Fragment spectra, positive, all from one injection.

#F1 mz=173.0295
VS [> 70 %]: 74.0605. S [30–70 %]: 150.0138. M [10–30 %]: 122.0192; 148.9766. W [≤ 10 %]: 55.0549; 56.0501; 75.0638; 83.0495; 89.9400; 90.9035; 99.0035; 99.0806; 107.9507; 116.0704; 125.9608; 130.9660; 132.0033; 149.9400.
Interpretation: Likely inorganic or metal-containing ion. This scan alone may not settle the call. RT 7.4 min.

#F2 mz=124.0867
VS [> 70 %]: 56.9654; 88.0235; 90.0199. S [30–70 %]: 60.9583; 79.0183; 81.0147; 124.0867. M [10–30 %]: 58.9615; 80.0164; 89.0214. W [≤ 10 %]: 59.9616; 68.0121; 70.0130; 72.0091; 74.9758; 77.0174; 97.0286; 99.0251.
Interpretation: Ion formula probably C6H10N3+. The call may need more than this one scan. Much of the strong signal is not assigned to this ion. RT 7.5 min.

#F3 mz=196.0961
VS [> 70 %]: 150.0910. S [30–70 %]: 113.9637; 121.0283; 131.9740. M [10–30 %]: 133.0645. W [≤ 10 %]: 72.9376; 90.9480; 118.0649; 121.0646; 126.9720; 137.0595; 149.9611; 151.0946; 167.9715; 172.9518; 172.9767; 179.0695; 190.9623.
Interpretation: Assigned ions: 137.0595 C8H9O2+, 133.0645 C9H9O+, 121.0283 C7H5O2+. Composition C10H14NO3+; not identified further. RT 7.5 min.

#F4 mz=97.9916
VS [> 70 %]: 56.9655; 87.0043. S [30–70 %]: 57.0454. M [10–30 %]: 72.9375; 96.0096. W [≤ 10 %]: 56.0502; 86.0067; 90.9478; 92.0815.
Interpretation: Reads as magnesium adduct ion (MgC2H4NS+). This scan alone may not settle the call. RT 7.5 min.

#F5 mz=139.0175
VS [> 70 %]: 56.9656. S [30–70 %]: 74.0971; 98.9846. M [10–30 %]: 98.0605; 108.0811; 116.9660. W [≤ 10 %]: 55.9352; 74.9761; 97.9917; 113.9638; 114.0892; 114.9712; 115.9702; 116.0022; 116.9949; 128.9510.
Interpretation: Likely inorganic or metal-containing ion. RT 7.5 min.

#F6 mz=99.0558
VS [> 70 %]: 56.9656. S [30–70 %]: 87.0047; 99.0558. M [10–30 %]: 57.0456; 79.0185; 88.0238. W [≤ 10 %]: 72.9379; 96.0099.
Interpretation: Composition C4H7N2O+; not identified further. This scan alone may not settle the call. RT 7.5 min.

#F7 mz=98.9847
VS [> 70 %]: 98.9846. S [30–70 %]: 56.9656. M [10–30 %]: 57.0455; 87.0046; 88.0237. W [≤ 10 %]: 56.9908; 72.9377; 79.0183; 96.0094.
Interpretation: Ion formula probably C2H4KO2+. The call may need more than this one scan. Much of the strong signal is not assigned to this ion. RT 7.5 min.

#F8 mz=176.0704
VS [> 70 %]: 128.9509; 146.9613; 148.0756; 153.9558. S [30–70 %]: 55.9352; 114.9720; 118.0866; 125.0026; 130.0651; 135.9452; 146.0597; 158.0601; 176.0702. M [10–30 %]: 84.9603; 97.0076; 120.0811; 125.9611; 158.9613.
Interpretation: Composition C10H10NO2+; not identified further. Possibly formed in the source. Much of the strong signal is not assigned to this ion. RT 7.5 min.

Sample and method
Sample origin: Equus caballus
Sample metadata: method: dd-MS2 acquisition; health: equine metabolic syndrome; material: blood plasma
Data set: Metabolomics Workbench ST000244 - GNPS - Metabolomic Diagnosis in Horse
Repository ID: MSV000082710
